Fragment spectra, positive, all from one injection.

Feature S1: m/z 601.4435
317.1728, 100.0 C19H25O4+
318.1765, 24.4
319.1809, 3.0
599.4205, 3.2
601.4420, 13.7 precursor
Best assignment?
Best ion formula, uncertain: C37H61O6+. This scan alone may not settle the call. Retention 9.0 min.

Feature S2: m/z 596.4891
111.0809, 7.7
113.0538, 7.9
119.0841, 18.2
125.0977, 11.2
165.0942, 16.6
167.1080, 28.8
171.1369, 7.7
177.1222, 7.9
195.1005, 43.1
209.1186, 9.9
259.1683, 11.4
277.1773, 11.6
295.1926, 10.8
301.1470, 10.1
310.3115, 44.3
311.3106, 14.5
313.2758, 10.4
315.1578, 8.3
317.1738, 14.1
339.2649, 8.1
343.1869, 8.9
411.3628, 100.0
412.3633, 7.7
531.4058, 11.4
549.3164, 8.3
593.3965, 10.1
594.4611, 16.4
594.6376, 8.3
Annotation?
Composition C35H66NO6+; not identified further. This scan alone may not settle the call. Retention 9.0 min.

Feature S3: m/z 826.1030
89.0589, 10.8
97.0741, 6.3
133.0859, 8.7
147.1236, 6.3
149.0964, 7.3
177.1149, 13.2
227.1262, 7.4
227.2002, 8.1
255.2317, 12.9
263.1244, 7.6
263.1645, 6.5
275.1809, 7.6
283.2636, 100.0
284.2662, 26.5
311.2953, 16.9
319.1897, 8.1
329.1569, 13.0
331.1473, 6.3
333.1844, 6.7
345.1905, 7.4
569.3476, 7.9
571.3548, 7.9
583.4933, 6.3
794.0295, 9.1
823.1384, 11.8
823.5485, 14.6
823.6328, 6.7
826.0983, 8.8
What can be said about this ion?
Fragments with one fitting formula: 149.0964 C10H13O+, 147.1236 C5H15N4O+, 89.0589 C4H9O2+. Retention 9.1 min.

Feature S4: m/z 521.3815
95.0859, 4.5 C7H11+
109.1007, 3.9 C8H13+
127.1117, 15.9 C8H15O+
128.1148, 2.7
155.1431, 7.3 C10H19O+
327.2523, 32.8
328.2556, 9.4
349.2356, 14.8 C19H34NaO4+
350.2365, 2.1
355.2841, 56.3
356.2878, 14.3
357.2914, 3.3
377.2670, 23.7 C21H38NaO4+
378.2689, 6.6
521.3809, 100.0 precursor
What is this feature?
Best ion formula, uncertain: C29H54NaO6+. Retention 9.1 min.

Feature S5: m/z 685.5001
239.1761, 3.6
377.2352, 5.4
385.2376, 4.0 C22H34NaO4+
399.2183, 5.8
400.2139, 4.2
401.2297, 100.0 C22H34NaO5+
402.2339, 17.9
403.2368, 5.3
431.2352, 3.2
682.5648, 5.8
683.4894, 6.9
683.5761, 3.4
685.5004, 44.1 precursor
Best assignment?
Best ion formula, uncertain: C40H70NaO7+. Retention 9.3 min.

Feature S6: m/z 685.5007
117.0928, 6.1
249.1091, 6.1 C12H18NaO4+
361.2361, 3.0
375.2158, 5.5
379.7511, 3.2
391.2470, 3.5
399.2157, 3.5
401.1554, 3.2
401.2298, 100.0 C22H34NaO5+
402.1782, 3.6
402.2343, 18.1
403.2392, 4.1
431.2754, 11.7 C24H40NaO5+
559.4288, 3.7
560.4370, 3.5
682.4987, 4.6
682.5660, 6.0
683.4434, 4.6
683.5057, 8.4
683.5591, 4.2
685.4991, 43.3 precursor
Annotation?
Best ion formula, uncertain: C40H70NaO7+. Retention 9.4 min.

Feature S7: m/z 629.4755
251.0941, 3.4
281.2477, 3.7
283.2667, 6.4
284.2693, 3.0
313.2765, 3.1
317.1735, 100.0
318.1775, 18.3
319.1868, 5.3 C17H28NaO4+
319.2203, 3.3
345.2039, 9.7 C19H30NaO4+
346.2043, 6.0
347.2201, 48.1
348.2197, 9.9
355.2845, 3.1
428.2786, 3.0
559.4337, 17.9
560.4418, 8.5
625.4913, 3.8
627.4586, 5.6
629.4760, 31.1 precursor
Identity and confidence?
[M+Na]+ of C37H66O6; a weak lead is CCCCCCCCCCCCCCC(O)C1CCC(C2CCC(C(O)CCCCCCCCC3=CC(C)OC3=O)O2)O1 or something close to it. This ion alone may not settle the call. Retention 9.4 min.

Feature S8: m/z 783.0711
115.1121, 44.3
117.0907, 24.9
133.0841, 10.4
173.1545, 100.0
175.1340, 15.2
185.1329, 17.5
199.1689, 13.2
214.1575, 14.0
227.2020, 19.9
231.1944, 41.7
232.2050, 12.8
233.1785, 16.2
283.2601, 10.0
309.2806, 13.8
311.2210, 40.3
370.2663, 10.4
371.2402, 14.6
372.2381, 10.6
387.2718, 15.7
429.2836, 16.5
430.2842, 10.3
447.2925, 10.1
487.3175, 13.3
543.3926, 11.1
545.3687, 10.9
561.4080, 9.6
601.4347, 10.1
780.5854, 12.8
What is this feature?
Fragments with one fitting formula: 173.1545 C10H21O2+, 115.1121 C7H15O+. Retention 9.4 min.

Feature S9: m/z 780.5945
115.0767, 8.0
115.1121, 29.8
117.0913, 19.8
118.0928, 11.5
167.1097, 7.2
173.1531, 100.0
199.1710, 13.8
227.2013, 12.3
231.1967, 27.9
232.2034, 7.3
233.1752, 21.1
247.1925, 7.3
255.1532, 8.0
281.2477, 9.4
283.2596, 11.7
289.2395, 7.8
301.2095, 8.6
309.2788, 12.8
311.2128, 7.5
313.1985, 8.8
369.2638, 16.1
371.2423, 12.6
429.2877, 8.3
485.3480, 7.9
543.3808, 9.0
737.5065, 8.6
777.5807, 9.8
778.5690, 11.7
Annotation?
Fragments with one fitting formula: 117.0913 C6H13O2+, 115.1121 C7H15O+. Retention 9.5 min.

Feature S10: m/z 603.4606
95.0696, 3.7
117.0720, 3.4
121.1009, 4.1 C9H13+
137.1418, 3.6
147.1165, 3.4
159.1139, 3.8
185.0017, 3.3
228.2082, 3.3
248.0122, 3.6
262.1581, 4.4
291.1943, 10.3 C18H27O3+
301.1724, 3.1
347.2207, 100.0 C21H31O4+
348.2240, 39.5
355.2805, 7.3
377.2719, 4.6
439.3856, 4.0
444.2681, 3.6
460.8916, 3.5
591.3759, 3.3
601.4106, 4.8
601.4480, 7.5
603.4569, 16.5 precursor
Best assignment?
Best ion formula, uncertain: C37H63O6+. This scan alone may not settle the call. Retention 9.5 min.

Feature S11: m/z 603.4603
109.1018, 3.2
167.1080, 3.1
177.1105, 3.9
235.9621, 3.1
259.1638, 3.7
291.1942, 4.3 C18H27O3+
299.2113, 3.5
301.1815, 3.2
319.1872, 3.3
321.1924, 3.1
333.2380, 3.2
347.2200, 100.0 C21H31O4+
348.2245, 26.0
349.2226, 5.7
547.4279, 4.3
600.4637, 5.1
601.4402, 3.5
601.4758, 7.0
603.4603, 26.0 precursor
Identity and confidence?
Best ion formula, uncertain: C37H63O6+. This scan alone may not settle the call. Retention 9.5 min.

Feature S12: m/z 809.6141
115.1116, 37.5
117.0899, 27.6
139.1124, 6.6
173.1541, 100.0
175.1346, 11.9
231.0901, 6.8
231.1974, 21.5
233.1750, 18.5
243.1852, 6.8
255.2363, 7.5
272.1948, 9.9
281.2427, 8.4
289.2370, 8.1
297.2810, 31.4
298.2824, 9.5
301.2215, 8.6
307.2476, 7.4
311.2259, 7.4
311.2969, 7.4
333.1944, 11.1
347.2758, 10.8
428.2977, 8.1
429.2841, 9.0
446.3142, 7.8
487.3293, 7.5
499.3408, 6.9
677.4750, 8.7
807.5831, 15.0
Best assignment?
Fragments with one fitting formula: 173.1541 C10H21O2+, 139.1124 C9H15O+. Retention 9.7 min.

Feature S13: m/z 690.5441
255.2329, 12.6 C16H31O2+
283.2633, 100.0 C18H35O2+
284.2673, 16.4
307.2595, 3.6
309.2784, 31.0 C20H37O2+
310.2779, 4.9
311.2957, 10.2 C20H39O2+
312.2994, 3.3
319.1890, 3.3
333.1786, 3.0
347.2138, 4.1
348.2280, 3.1
375.2038, 3.7
377.2167, 5.1
403.2418, 7.1
421.2398, 4.7
431.2765, 9.7
432.2783, 8.9
435.2892, 3.6
686.7823, 5.1
687.1348, 6.1
687.4667, 13.3
687.5187, 9.3
687.8073, 12.2
688.5234, 12.1
690.5392, 10.2 precursor
Identity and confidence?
Best ion formula, uncertain: C38H77NO7P+. Retention 9.7 min.

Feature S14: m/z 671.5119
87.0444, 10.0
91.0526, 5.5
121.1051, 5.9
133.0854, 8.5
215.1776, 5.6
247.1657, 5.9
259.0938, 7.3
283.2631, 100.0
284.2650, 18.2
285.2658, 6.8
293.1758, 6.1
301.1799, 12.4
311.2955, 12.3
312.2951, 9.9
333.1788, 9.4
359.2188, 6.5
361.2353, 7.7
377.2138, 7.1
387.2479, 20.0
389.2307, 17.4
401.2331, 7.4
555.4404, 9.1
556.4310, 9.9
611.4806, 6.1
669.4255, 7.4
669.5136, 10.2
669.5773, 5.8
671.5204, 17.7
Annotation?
Fragments with one fitting formula: 87.0444 C4H7O2+. Retention 9.8 min.

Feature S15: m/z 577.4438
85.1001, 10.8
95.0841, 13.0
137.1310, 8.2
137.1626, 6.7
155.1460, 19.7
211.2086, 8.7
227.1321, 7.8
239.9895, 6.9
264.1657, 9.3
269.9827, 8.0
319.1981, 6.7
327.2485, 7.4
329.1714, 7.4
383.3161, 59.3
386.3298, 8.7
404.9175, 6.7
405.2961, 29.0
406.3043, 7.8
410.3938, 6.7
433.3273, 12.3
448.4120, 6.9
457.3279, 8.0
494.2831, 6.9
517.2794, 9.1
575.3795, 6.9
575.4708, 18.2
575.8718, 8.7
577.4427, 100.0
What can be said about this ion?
Best ion formula, uncertain: C33H62NaO6+. Retention 9.9 min.

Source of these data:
Source: Homo sapiens
Mass spectrometer: maXis
Method: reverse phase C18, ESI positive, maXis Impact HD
Side: Left
Material: face skin swab
Clinical group: transplant recipients, chronic illness
Treatment: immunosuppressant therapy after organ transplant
Extract: methanol 100%
Time: clinic visit
Title: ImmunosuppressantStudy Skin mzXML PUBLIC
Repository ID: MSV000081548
